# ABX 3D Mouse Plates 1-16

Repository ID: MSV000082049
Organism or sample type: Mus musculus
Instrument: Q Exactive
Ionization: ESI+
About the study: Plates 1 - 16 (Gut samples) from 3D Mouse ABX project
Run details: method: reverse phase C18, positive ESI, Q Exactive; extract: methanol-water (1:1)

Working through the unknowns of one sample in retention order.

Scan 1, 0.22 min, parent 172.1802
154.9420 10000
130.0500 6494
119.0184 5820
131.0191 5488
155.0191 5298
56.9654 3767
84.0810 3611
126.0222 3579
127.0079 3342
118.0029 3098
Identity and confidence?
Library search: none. No formula scored well. Fragments with one fitting formula: 84.0810 C5H10N+. Commonly read as 84.0810 (lysine or pipecolate immonium), though other structures fit.

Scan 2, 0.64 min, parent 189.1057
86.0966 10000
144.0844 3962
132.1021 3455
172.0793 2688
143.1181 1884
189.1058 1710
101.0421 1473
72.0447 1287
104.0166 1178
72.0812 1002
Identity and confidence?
C8H17N2OS+; most likely C8H16N2OS as [M+H]+. No structure assigned. Confidence 0.76.
Fragment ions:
  m/z 72.0447 C3H6NO+ (C5H11NS lost)
  m/z 72.0812 C4H10N+ (C4H7NOS lost)
  m/z 86.0966 C5H12N+ (C3H5NOS lost)
  m/z 101.0421 C5H9S+ (C3H8N2O lost)
  m/z 104.0166 C3H6NOS+ (C5H11N lost)
  m/z 143.1181 C7H15N2O+ (CH2S lost)
  m/z 144.0844 C7H14NS+ (CH3NO lost)
  m/z 172.0793 C8H14NOS+ (NH3 lost)
  m/z 189.1058 precursor
Ranked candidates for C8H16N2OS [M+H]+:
  0.17 CC(C)CC1NC(C(N)=O)CS1 (in silico)
  0.83 other

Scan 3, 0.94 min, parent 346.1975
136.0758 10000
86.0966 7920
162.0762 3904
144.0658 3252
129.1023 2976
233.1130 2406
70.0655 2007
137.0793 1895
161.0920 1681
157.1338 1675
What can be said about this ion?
C15H28N3O6+; most likely C15H27N3O6 as [M+H]+. No structure assigned. A better scan would help confirm this. Confidence 0.90.
Fragment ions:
  m/z 70.0655 C4H8N+
  m/z 86.0966 C5H12N+
  m/z 129.1023 C6H13N2O+
  m/z 136.0758 C8H10NO+
  m/z 144.0658 C6H10NO3+
  m/z 157.1338 C8H17N2O+ (C7H11NO5 lost)
  m/z 161.0920 C6H13N2O3+ (C9H15NO3 lost)
  m/z 162.0762 C6H12NO4+ (C9H16N2O2 lost)
  m/z 233.1130 C9H17N2O5+ (C6H11NO lost)

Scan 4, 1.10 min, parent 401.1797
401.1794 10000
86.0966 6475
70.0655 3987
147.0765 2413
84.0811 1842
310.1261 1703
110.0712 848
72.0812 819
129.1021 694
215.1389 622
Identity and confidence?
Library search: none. No formula scored well. Fragments with one fitting formula: 147.0765 C5H11N2O3+, 110.0712 C5H8N3+, 86.0966 C5H12N+, 84.0811 C5H10N+, 72.0812 C4H10N+, 70.0655 C4H8N+. Commonly read as 86.0966 (leucine or isoleucine immonium), 84.0811 (lysine or pipecolate immonium), 70.0655 (proline immonium), though other structures fit.

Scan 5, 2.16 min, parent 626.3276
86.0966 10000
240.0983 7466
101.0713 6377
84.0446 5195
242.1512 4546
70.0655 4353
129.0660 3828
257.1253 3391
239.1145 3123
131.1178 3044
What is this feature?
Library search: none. No formula scored well. Fragments with one fitting formula: 131.1178 C6H15N2O+, 129.0660 C5H9N2O2+, 101.0713 C4H9N2O+, 86.0966 C5H12N+, 84.0446 C4H6NO+, 70.0655 C4H8N+. Commonly read as 86.0966 (leucine or isoleucine immonium), 84.0446 (glutamate or glutamine fragment), 70.0655 (proline immonium), though other structures fit.

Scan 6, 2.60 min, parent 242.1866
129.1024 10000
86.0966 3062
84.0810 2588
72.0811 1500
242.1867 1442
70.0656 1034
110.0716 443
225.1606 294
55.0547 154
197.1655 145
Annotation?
[M+H-H2O]+ of C12H25N3O3; a weak lead is isoleucyl-lysine, CCC(C)C(N)C(=O)NC(CCCCN)C(=O)O or something close to it. Likely class: Carboxylic acids and derivatives. Confidence 0.50.
Fragment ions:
  m/z 70.0656 C4H8N+ (C8H16N2O2 lost)
  m/z 72.0811 C4H10N+ (C8H14N2O2 lost)
  m/z 84.0810 C5H10N+ (C7H14N2O2 lost)
  m/z 86.0966 C5H12N+ (C7H12N2O2 lost)
  m/z 110.0716 C5H8N3+ (C7H16O2 lost)
  m/z 129.1024 C6H13N2O+ (C6H11NO lost)
  m/z 242.1867 precursor
Ranked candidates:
  0.09 isoleucyl-lysine, CCC(C)C(N)C(=O)NC(CCCCN)C(=O)O as [M+H-H2O]+
  0.08 3-(4-aminobutyl)-6-(2-methylpropyl)piperazine-2,5-dione, CC(C)CC1NC(=O)C(CCCCN)NC1=O as [M+H]+
  0.83 other

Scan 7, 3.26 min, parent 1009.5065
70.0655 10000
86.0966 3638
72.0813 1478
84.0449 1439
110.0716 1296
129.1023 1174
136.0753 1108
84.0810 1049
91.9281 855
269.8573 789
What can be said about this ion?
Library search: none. No formula scored well. Fragments with one fitting formula: 129.1023 C6H13N2O+, 110.0716 C5H8N3+, 86.0966 C5H12N+, 84.0810 C5H10N+, 84.0449 C4H6NO+, 72.0813 C4H10N+, 70.0655 C4H8N+. Commonly read as 86.0966 (leucine or isoleucine immonium), 70.0655 (proline immonium), though other structures fit.

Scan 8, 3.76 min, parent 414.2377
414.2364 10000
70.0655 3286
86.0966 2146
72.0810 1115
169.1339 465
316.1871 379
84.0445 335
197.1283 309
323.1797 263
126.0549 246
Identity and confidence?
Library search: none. Formula candidates: C23H32N3O4+ (74% of fragment height). Fragments with one fitting formula: 169.1339 C9H17N2O+, 126.0549 C6H8NO2+, 86.0966 C5H12N+, 84.0445 C4H6NO+, 72.0810 C4H10N+, 70.0655 C4H8N+. Commonly read as 86.0966 (leucine or isoleucine immonium), 70.0655 (proline immonium), though other structures fit.

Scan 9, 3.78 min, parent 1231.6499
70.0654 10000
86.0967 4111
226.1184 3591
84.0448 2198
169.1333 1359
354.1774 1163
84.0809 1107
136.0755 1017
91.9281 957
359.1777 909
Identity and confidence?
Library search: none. No formula scored well. Fragments with one fitting formula: 86.0967 C5H12N+, 84.0809 C5H10N+, 84.0448 C4H6NO+, 70.0654 C4H8N+. Commonly read as 86.0967 (leucine or isoleucine immonium), 84.0448 (glutamate or glutamine fragment), 70.0654 (proline immonium), though other structures fit.

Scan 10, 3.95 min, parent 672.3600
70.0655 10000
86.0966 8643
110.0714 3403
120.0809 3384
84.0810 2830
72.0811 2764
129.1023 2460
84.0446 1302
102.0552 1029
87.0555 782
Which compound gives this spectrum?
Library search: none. No formula scored well. Fragments with one fitting formula: 129.1023 C6H13N2O+, 120.0809 C8H10N+, 110.0714 C5H8N3+, 102.0552 C4H8NO2+, 87.0555 C3H7N2O+, 86.0966 C5H12N+, 84.0810 C5H10N+, 84.0446 C4H6NO+, 72.0811 C4H10N+, 70.0655 C4H8N+. Commonly read as 120.0809 (phenylalanine immonium), 110.0714 (histidine immonium), 86.0966 (leucine or isoleucine immonium), though other structures fit.

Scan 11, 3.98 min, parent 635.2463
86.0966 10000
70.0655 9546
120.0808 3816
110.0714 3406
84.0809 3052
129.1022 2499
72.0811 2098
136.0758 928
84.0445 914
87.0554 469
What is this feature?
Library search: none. No formula scored well. Fragments with one fitting formula: 136.0758 C8H10NO+, 129.1022 C6H13N2O+, 120.0808 C8H10N+, 110.0714 C5H8N3+, 86.0966 C5H12N+, 84.0809 C5H10N+, 84.0445 C4H6NO+, 72.0811 C4H10N+, 70.0655 C4H8N+. Commonly read as 120.0808 (phenylalanine immonium), 110.0714 (histidine immonium), 86.0966 (leucine or isoleucine immonium), though other structures fit.

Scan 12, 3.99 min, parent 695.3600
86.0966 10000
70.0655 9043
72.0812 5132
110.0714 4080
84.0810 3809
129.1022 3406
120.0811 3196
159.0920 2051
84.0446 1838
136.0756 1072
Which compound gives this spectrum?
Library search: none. No formula scored well. Fragments with one fitting formula: 159.0920 C10H11N2+, 136.0756 C8H10NO+, 129.1022 C6H13N2O+, 120.0811 C8H10N+, 110.0714 C5H8N3+, 86.0966 C5H12N+, 84.0810 C5H10N+, 84.0446 C4H6NO+, 72.0812 C4H10N+, 70.0655 C4H8N+. Commonly read as 159.0920 (tryptophan immonium), 120.0811 (phenylalanine immonium), 110.0714 (histidine immonium), though other structures fit.

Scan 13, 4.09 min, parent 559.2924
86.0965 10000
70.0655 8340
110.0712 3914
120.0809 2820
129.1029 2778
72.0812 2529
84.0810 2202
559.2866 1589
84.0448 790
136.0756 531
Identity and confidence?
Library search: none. No formula scored well. Fragments with one fitting formula: 136.0756 C8H10NO+, 129.1029 C6H13N2O+, 120.0809 C8H10N+, 110.0712 C5H8N3+, 86.0965 C5H12N+, 84.0810 C5H10N+, 84.0448 C4H6NO+, 72.0812 C4H10N+, 70.0655 C4H8N+. Commonly read as 120.0809 (phenylalanine immonium), 110.0712 (histidine immonium), 86.0965 (leucine or isoleucine immonium), though other structures fit.

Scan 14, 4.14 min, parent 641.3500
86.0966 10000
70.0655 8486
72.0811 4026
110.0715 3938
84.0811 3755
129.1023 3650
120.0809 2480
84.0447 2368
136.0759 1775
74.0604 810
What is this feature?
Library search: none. No formula scored well. Fragments with one fitting formula: 136.0759 C8H10NO+, 129.1023 C6H13N2O+, 120.0809 C8H10N+, 110.0715 C5H8N3+, 86.0966 C5H12N+, 84.0811 C5H10N+, 84.0447 C4H6NO+, 74.0604 C3H8NO+, 72.0811 C4H10N+, 70.0655 C4H8N+. Commonly read as 136.0759 (tyrosine immonium), 120.0809 (phenylalanine immonium), 110.0715 (histidine immonium), though other structures fit.

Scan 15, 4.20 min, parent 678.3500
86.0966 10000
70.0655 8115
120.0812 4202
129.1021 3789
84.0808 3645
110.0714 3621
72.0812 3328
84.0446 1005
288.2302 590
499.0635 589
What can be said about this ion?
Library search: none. No formula scored well. Fragments with one fitting formula: 129.1021 C6H13N2O+, 120.0812 C8H10N+, 110.0714 C5H8N3+, 86.0966 C5H12N+, 84.0808 C5H10N+, 84.0446 C4H6NO+, 72.0812 C4H10N+, 70.0655 C4H8N+. Commonly read as 120.0812 (phenylalanine immonium), 110.0714 (histidine immonium), 86.0966 (leucine or isoleucine immonium), though other structures fit.

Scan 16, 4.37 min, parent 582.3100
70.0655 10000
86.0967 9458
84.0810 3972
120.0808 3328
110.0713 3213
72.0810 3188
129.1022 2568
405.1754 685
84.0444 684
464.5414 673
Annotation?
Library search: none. No formula scored well. Fragments with one fitting formula: 129.1022 C6H13N2O+, 120.0808 C8H10N+, 110.0713 C5H8N3+, 86.0967 C5H12N+, 84.0810 C5H10N+, 84.0444 C4H6NO+, 72.0810 C4H10N+, 70.0655 C4H8N+. Commonly read as 120.0808 (phenylalanine immonium), 110.0713 (histidine immonium), 86.0967 (leucine or isoleucine immonium), though other structures fit.

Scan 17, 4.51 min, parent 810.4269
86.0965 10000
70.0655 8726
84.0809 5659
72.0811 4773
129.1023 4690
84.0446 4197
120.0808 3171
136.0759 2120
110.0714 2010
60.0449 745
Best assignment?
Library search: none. No formula scored well. Fragments with one fitting formula: 136.0759 C8H10NO+, 129.1023 C6H13N2O+, 120.0808 C8H10N+, 110.0714 C5H8N3+, 86.0965 C5H12N+, 84.0809 C5H10N+, 84.0446 C4H6NO+, 72.0811 C4H10N+, 70.0655 C4H8N+, 60.0449 C2H6NO+. Commonly read as 136.0759 (tyrosine immonium), 120.0808 (phenylalanine immonium), 110.0714 (histidine immonium), though other structures fit.

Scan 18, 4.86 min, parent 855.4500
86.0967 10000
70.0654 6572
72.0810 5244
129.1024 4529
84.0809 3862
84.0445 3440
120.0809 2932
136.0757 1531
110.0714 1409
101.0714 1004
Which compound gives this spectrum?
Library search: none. No formula scored well. Fragments with one fitting formula: 136.0757 C8H10NO+, 129.1024 C6H13N2O+, 120.0809 C8H10N+, 110.0714 C5H8N3+, 101.0714 C4H9N2O+, 86.0967 C5H12N+, 84.0809 C5H10N+, 84.0445 C4H6NO+, 72.0810 C4H10N+, 70.0654 C4H8N+. Commonly read as 136.0757 (tyrosine immonium), 120.0809 (phenylalanine immonium), 86.0967 (leucine or isoleucine immonium), though other structures fit.

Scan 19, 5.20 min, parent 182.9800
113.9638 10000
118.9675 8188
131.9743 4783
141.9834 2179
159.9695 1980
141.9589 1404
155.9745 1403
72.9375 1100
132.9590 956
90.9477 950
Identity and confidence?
Reads as inorganic or metal-containing ion. Confidence 0.80.

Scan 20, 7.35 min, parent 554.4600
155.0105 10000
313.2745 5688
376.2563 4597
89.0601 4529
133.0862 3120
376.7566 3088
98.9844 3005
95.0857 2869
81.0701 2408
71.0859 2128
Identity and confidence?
Best ion formula, uncertain: C29H64NO8+. A better scan would help confirm this. Some main peaks are unassigned, so the spectrum may be mixed.

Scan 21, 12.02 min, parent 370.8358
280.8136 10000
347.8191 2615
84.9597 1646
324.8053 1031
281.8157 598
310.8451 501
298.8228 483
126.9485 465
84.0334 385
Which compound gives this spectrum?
Reads as inorganic or metal-containing ion. Confidence 0.80.
